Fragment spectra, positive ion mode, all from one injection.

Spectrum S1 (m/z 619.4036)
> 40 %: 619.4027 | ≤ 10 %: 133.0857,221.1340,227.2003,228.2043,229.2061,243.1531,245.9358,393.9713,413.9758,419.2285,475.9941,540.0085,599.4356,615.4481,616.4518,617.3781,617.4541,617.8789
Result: The ion is C30H60NaO11+. Another ion of the same compound would help confirm this. Retention 337 s.

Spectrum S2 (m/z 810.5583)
> 40 %: 810.5563 [C41H80NO14+ (precursor)] | 10–40 %: 89.0596 [C4H9O2+],133.0866,247.2061 [C17H27O+] | ≤ 10 %: 87.0458,147.0786,165.0923,177.1142,191.1427 [C13H19O+],209.1176 [C12H17O3+],243.1210 [C12H19O5+],248.2095,254.1504 [C14H22O4+•],273.2197 [C19H29O+],289.2531 [C20H33O+],291.2316 [C19H31O2+],292.2318,309.1951,311.1860 [C17H27O5+],327.1980 [C24H25N+•],463.2545 [C22H39O10+],468.3473,485.3069,702.1025,729.4192,749.4149,790.5015,793.5377,794.5285 [C40H76NO14+ loss of CH4],806.5305,807.4344,807.5378,808.0047,808.4304,808.5355,809.0048
Result: Best ion formula, uncertain: C41H80NO14+. This scan alone may not settle the call. Retention 338 s.

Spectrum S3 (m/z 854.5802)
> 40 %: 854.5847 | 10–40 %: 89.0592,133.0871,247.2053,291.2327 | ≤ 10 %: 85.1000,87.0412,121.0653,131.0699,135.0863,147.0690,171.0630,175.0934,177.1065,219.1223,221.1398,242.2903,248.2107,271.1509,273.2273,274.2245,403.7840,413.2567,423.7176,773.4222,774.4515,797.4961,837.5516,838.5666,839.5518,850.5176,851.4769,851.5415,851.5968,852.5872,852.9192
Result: Best ion formula, uncertain: C43H84NO15+. Retention 338 s.

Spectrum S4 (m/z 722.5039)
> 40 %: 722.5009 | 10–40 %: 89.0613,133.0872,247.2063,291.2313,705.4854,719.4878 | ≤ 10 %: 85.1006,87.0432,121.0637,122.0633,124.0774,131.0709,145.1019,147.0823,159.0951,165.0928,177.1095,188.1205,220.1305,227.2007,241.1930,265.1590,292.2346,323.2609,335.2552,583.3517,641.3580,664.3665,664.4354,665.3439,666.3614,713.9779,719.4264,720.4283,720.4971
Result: [M+NH4]+ of C37H68O12, probably CCCCCCCCCc1ccc(OCCOCCOCCOCCOCCOCCOCCOCCOCCOCCOCCO)cc1. Retention 338 s.

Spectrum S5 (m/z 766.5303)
> 40 %: 766.5294 [C39H76NO13+ (precursor)] | 10–40 %: 89.0602 [C4H9O2+],133.0861,291.2289 | ≤ 10 %: 85.0999,92.0569,119.0473,121.0646 [C8H9O+],125.0891,131.0714,134.0903,139.0730,149.0955 [C10H13O+],163.1091,164.1142,165.0896,175.1012,177.1141,178.1193,199.0974,227.2073,232.1284,247.2033,273.2242,287.1441 [C21H19O+],292.2373 [C19H32O2+•],458.7957,566.7990,749.5065 [C39H73O13+ loss of NH3],750.5148,751.5000,763.4334,763.5093,764.4443,764.5215,764.9990
Result: Best ion formula, uncertain: C39H76NO13+. This scan alone may not settle the call. Retention 340 s.

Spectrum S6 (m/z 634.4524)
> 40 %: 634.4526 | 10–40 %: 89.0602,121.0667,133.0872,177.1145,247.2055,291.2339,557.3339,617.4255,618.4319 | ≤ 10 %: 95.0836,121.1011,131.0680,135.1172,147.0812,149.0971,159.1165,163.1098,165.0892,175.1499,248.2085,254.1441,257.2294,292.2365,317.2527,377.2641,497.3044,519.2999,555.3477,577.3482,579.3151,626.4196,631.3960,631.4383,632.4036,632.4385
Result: The ion is C33H64NO10+. Retention 340 s.

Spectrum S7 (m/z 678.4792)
> 40 %: 678.4774 [C35H68NO11+ (precursor)] | 10–40 %: 133.0857,291.2302 [C19H31O2+],661.4569 | ≤ 10 %: 85.1004 [C6H13+],87.0444 [C4H7O2+],89.0589 [C4H9O2+],117.0696 [C9H9+],117.0905 [C6H13O2+],121.0648 [C8H9O+],135.1175 [C10H15+],147.0789,149.0952 [C10H13O+],165.0904 [C10H13O2+],176.1066 [C11H14NO+],177.1137,209.1155 [C12H17O3+],211.1316 [C12H19O3+],221.1405 [C13H19NO2+•],247.2068,248.2096,273.2224 [C19H29O+],279.1560,292.2369,297.1747,309.1931,330.7397,335.2613,352.7536,535.3073 [C26H47O11+],662.4503 [C34H64NO11+ loss of CH4],663.4592,675.4606,676.3368,676.4623,676.9382
Result: Best ion formula, uncertain: C35H68NO11+. Retention 340 s.

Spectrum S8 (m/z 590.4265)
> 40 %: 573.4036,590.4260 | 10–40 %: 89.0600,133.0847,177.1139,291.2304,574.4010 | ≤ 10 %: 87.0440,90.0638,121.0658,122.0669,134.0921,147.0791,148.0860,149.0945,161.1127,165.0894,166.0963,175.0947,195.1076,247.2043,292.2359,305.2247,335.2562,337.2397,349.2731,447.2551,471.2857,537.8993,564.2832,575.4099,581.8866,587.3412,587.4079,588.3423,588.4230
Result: Best ion formula, uncertain: C31H60NO9+. The call may need more than this one scan. Retention 341 s.

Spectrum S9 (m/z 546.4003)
> 40 %: 529.3733 [C29H53O8+ loss of NH3],546.4000 [C29H56NO8+ (precursor)] | 10–40 %: 89.0598,121.0649 [C8H9O+],133.0861,291.2343,403.2331 [C20H35O8+],411.2776,471.2909,530.3764 | ≤ 10 %: 85.1012 [C6H13+],90.0687,134.0885,135.1161 [C10H15+],147.0811 [C10H11O+],147.1172 [C11H15+],149.1350,161.1307,165.0926,177.1091,203.1820,209.1160 [C12H17O3+],221.1362,231.2093 [C17H27+],247.2047 [C17H27O+],335.2559,336.2628,349.2698,351.2557,404.2360,412.2764,469.3166 [C26H45O7+ loss of C3H11NO],472.3005,531.3821,532.3793,543.3476
Result: [M+NH4]+ of C29H52O8; a weak lead is CCCCCCCCCc1ccc(OCCOCCOCCOCCOCCOCCOCCO)cc1 or something close to it. Retention 343 s.
Possible structures for C29H52O8 [M+NH4]+ (probability): CCCCCCC(C)(C)c1ccc(OCCOCCOCCOCCOCCOCCOCCO)cc1, p=21%; CCCCCCCCCc1ccc(OCCOCCOCCOCCOCCOCCOCCO)cc1, p=12%; other, p=67%

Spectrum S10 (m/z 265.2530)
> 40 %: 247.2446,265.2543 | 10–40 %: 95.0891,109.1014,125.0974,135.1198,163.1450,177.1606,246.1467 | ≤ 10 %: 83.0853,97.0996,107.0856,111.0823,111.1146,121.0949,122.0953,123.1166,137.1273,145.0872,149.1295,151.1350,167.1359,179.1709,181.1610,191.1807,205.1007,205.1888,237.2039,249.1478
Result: Small ions: 123.1166 C9H15+, 109.1014 C8H13+, 107.0856 C8H11+, 83.0853 C6H11+. Retention 345 s.

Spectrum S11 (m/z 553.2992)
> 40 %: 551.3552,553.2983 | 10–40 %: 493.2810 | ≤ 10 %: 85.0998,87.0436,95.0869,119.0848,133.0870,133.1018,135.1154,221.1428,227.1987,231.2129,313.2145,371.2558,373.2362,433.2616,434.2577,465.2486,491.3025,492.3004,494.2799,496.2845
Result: Mass differences fit C6H12O6 to 373.2362. Small ions: 119.0848 C9H11+. Retention 345 s.

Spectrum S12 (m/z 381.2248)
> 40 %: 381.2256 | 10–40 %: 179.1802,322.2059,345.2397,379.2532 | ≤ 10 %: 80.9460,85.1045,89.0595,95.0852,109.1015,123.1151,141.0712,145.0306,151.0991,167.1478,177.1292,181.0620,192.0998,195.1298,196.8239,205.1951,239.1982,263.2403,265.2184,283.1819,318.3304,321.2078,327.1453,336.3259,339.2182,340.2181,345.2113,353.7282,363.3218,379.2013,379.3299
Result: Small ions: 109.1015 C8H13+, 95.0852 C7H11+, 89.0595 C4H9O2+. Often a marker: 89.0595 (polyethylene glycol unit); isomers are possible. Retention 347 s.

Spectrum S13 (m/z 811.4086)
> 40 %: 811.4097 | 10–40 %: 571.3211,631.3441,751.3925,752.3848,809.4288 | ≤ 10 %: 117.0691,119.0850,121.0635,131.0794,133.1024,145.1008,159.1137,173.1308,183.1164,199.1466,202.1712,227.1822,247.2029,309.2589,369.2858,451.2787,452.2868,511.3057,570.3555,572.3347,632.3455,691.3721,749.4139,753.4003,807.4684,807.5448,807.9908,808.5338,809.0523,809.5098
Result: Mass differences fit C6H12O6 to 631.3441. Small ions: 145.1008 C11H13+, 119.0850 C9H11+, 117.0691 C9H9+. Retention 348 s.

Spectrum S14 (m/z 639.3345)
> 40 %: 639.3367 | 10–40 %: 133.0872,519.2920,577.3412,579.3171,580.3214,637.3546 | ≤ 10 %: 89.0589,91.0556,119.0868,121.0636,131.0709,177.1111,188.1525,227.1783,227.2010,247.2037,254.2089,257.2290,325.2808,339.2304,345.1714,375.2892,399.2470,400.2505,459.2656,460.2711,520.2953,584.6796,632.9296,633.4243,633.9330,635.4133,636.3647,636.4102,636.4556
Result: Small ions: 131.0709 C6H11O3+, 89.0589 C4H9O2+. Often a marker: 89.0589 (polyethylene glycol unit); isomers are possible. Retention 348 s.

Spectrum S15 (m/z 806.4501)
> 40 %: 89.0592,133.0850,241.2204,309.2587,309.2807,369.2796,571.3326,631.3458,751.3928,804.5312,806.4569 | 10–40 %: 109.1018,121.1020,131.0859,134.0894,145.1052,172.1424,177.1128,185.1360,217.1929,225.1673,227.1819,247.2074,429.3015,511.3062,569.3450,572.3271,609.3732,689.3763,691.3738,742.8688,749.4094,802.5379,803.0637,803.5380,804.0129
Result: Small ions: 131.0859 C10H11+, 109.1018 C8H13+, 89.0592 C4H9O2+. Often a marker: 89.0592 (polyethylene glycol unit); isomers are possible. Retention 348 s.

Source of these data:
Sample origin: Homo sapiens
Mass spectrometer: maXis
Preparation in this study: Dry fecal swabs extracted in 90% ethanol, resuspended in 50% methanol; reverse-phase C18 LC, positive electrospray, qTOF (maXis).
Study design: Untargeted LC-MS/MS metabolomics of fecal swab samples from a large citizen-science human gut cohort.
Material: feces
Clinical group: unhealthy (not otherwise specified)
Extract: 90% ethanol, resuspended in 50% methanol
Study: AmericanGut3K dataset
Keywords: Fecal
